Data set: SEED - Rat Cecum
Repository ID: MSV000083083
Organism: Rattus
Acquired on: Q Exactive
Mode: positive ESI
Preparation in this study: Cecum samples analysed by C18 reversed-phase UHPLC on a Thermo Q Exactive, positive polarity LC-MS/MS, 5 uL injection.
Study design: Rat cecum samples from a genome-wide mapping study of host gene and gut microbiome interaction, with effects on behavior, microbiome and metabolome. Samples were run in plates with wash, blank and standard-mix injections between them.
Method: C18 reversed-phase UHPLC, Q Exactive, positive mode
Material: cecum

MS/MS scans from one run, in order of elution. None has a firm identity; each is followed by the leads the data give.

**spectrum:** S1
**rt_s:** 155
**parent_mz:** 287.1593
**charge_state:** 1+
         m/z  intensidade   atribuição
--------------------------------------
      51.011            2
      61.040           13
      85.040          100   C3H5N2O+
     114.066            4
     139.112            3
     185.118            5 C10H17O3+ loss of C3H6N2O2
     188.962            4
     251.140           12
     269.149            7 C13H21N2O4+ loss of H2O
     287.160           60  precursor
//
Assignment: C13H23N2O5+; most likely C13H22N2O5 as [M+H]+. No structure assigned.
Chance of each structure for C13H22N2O5 [M+H]+: O=C(O)CCCCCCCC(C(=O)O)C1CNC(=O)N1 (in silico), p=13% | something else, p=87%

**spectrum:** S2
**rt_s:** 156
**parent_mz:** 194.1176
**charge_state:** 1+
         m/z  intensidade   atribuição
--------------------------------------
      58.066           18 C3H8N+ loss of C8H8O2
      62.986            1
      67.911            1
      71.952            4
      81.070            1
      91.054            1
     105.069            1
     107.049            1
     111.968            1
     112.978            1
     117.070            1
     119.086            1
     130.989            1
     131.086            1
     133.101           26 C10H13+ loss of CH3NO2
     134.104            7
     135.044           57 C8H7O2+ loss of C3H9N
     136.047            3
     147.117            4
     148.119            1
     175.111            5
     188.869            1
     194.117          100  precursor
//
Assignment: Tentatively (4-carboxyphenyl)methyl-trimethylazanium, C[N+](C)(C)Cc1ccc(C(=O)O)cc1 (C11H16NO2, [M]+).
Chance of each structure for C11H16NO2 [M]+: (4-carboxyphenyl)methyl-trimethylazanium, C[N+](C)(C)Cc1ccc(C(=O)O)cc1, p=53% | (3-carboxyphenyl)methyl-trimethylazanium, C[N+](C)(C)Cc1cccc(C(=O)O)c1, p=6% | something else, p=41%

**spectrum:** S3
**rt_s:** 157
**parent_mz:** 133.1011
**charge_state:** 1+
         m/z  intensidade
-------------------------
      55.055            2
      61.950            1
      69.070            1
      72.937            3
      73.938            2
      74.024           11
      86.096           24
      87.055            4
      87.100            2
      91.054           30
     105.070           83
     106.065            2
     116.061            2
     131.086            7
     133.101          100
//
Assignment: Mass differences fit C2H4 to 105.070, C3H6 to 91.054. By mass alone: 131.086 C10H11+, 105.070 C8H9+, 91.054 C7H7+. Often a marker: 91.054 (benzyl or tropylium); isomers are possible.

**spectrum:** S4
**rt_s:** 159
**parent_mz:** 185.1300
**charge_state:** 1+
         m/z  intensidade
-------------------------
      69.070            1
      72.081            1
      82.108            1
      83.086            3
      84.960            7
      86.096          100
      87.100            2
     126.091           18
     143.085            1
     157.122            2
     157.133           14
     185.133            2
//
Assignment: By mass alone: 126.091 C7H12NO+, 86.096 C5H12N+. Often a marker: 86.096 (leucine or isoleucine immonium); isomers are possible.

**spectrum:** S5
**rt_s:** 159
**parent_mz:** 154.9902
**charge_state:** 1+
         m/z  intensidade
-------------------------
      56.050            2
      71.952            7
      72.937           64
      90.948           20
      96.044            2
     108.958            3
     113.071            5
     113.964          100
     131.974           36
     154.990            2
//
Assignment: Likely inorganic or metal-containing ion.

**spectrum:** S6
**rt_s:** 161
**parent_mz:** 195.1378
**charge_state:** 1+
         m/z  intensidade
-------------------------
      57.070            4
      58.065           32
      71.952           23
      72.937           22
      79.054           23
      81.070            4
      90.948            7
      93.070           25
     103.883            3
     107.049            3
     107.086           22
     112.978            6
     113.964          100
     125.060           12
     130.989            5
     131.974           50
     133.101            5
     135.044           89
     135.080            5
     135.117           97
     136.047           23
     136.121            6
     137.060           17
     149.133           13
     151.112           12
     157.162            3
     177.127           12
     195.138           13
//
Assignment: C12H19O2+; most likely C12H18O2 as [M+H]+. No structure assigned.

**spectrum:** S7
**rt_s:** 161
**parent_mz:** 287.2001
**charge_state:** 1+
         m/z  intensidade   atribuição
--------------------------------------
      81.070            9      C6H9+
      95.086            9 C7H11+ loss of C12H16O2
     135.116            9 C10H15+ loss of C9H12O2
     159.117            9 C12H15+ loss of C7H12O2
     191.107           10 C12H15O2+ loss of C7H12
     227.179           47 C17H23+ loss of C2H4O2
     243.089            8
     256.177            7
     261.109            7
     269.105           34
     287.200          100  precursor
//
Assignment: Best ion formula, uncertain: C19H27O2+.
Chance of each structure for C19H26O2 [M+H]+: COC1CC2=C3CCC4(C)CCCC4C3CCC2=CC1=O, p=22% | something else, p=78%

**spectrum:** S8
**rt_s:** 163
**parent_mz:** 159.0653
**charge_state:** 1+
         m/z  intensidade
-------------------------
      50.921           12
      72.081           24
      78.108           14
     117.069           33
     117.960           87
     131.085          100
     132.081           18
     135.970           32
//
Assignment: Best ion formula, uncertain: C7H11O4+. This scan alone may not settle the call.

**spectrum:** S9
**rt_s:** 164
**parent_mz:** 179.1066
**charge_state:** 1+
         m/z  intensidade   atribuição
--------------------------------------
      56.965           11
      67.054            1
      79.054            2
      91.054           21 C7H7+ loss of C4H8O2
      92.058            1
      93.070            1
      97.991            4
     105.070            7 C8H9+ loss of C3H6O2
     116.002            3
     117.070            5 C9H9+ loss of C2H6O2
     119.049            1
     119.085          100 C9H11+ loss of C2H4O2
     120.089            6
     133.101           32 C10H13+ loss of CH2O2
     134.012            2
     134.105            3
     135.080            2
     137.060            3
     137.096           15 C9H13O+ loss of C2H2O
     143.086            1
     161.096           14 C11H13O+ loss of H2O
     179.106           25  precursor
//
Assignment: C11H15O2+; most likely C11H14O2 as [M+H]+. No structure assigned.

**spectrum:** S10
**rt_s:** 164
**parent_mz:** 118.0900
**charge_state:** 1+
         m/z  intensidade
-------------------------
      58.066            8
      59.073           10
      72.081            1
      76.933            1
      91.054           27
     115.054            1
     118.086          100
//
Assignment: Unknown.

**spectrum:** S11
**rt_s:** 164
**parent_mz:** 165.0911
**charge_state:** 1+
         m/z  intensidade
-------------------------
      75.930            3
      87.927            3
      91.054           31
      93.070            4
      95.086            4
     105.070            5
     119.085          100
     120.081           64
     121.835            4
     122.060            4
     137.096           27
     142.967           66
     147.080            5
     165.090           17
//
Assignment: Mass differences fit CO to 137.096, CH2O2 to 119.085. By mass alone: 137.096 C9H13O+, 120.081 C8H10N+, 119.085 C9H11+, 91.054 C7H7+. Often a marker: 120.081 (phenylalanine immonium), 91.054 (benzyl or tropylium); isomers are possible.

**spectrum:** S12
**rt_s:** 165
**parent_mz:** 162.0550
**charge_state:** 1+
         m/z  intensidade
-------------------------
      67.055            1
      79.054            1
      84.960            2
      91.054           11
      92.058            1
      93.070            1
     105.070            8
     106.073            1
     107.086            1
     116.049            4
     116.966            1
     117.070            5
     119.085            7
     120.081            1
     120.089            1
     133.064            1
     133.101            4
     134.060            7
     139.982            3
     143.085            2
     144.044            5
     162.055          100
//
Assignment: C9H8NO2+; most likely C9H7NO2 as [M+H]+. No structure assigned.

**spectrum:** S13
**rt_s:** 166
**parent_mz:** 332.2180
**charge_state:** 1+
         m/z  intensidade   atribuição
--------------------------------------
      50.065            4
      55.981            4
      60.045            5    C2H6NO+
      65.910            4
      86.096           49    C5H12N+
      87.056            7   C3H7N2O+
      94.968            5
     173.128          100 C8H17N2O2+ loss of C7H13NO3
     174.131            4
     201.124           26 C9H17N2O3+ loss of C6H13NO2
     210.796            5
     220.077            5
     230.261            5
     307.078            5
//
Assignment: [M+H]+ of C15H29N3O5; a weak lead is Ser-Ile-Leu, CCC(C)C(NC(=O)C(N)CO)C(=O)NC(CC(C)C)C(=O)O or something close to it. Likely class: Carboxylic acids and derivatives.
Chance of each structure for C15H29N3O5 [M+H]+: Ser-Ile-Ile, CCC(C)C(NC(=O)C(NC(=O)C(N)CO)C(C)CC)C(=O)O, p=16% | Ser-Ile-Leu, CCC(C)C(NC(=O)C(N)CO)C(=O)NC(CC(C)C)C(=O)O, p=10% | Ser-Leu-Leu, CC(C)CC(NC(=O)C(CC(C)C)NC(=O)C(N)CO)C(=O)O, p=4% | Ser-Leu-Ile, CCC(C)C(NC(=O)C(CC(C)C)NC(=O)C(N)CO)C(=O)O, p=4% | something else, p=66%

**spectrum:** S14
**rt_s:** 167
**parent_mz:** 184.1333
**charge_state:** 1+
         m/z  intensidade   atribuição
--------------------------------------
      58.988            2
      60.958            3
      69.070            5 C5H9+ loss of C5H9NO2
      72.081            5 C4H10N+ loss of C6H8O2
      81.024            2
      81.075            2
      84.960           20
      86.097          100 C5H12N+ loss of C5H6O2
     116.921            2
     143.997            3
     149.827            2
     157.134           12
//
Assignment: Ion formula C10H18NO2+; adduct and structure open. This scan alone may not settle the call.

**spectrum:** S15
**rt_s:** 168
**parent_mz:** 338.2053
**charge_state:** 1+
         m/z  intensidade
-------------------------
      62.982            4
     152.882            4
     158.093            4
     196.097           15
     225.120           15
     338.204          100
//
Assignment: Ion formula C15H29N3NaO4+; adduct and structure open. This scan alone may not settle the call.

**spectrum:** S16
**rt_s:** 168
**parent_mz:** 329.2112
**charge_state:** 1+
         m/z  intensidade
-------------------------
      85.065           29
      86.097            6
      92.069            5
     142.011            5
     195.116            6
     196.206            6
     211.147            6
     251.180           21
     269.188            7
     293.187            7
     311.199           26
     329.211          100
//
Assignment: By mass alone: 86.097 C5H12N+, 85.065 C5H9O+. Often a marker: 86.097 (leucine or isoleucine immonium); isomers are possible.

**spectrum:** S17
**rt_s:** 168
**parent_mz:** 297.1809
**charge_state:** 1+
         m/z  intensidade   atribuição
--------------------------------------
     139.050          100 C6H7N2O2+ loss of C9H18O2
     168.220            8
     214.918            7
     232.929           31
     250.939           35
     297.183           49  precursor
//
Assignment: C15H25N2O4+; most likely C15H24N2O4 as [M+H]+. No structure assigned. This scan alone may not settle the call.
Chance of each structure for C15H24N2O4 [M+H]+: CCOC(=O)c1cnn(C)c1COC1CCCC(OC)C1, p=10% | something else, p=90%

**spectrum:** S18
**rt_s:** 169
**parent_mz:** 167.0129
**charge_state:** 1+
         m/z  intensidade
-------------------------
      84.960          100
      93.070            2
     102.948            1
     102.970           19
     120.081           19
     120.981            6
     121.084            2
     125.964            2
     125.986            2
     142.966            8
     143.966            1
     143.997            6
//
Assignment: Probably not a sample metabolite as such: calcium adduct ion, CaC5H7N2O2+.

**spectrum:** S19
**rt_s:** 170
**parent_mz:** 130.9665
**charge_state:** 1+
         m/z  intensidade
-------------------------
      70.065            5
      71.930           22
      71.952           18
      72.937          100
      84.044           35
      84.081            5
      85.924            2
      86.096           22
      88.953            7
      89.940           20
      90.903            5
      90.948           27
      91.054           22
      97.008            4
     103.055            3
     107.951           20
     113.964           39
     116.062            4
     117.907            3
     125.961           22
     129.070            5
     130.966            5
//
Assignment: Likely inorganic or metal-containing ion.
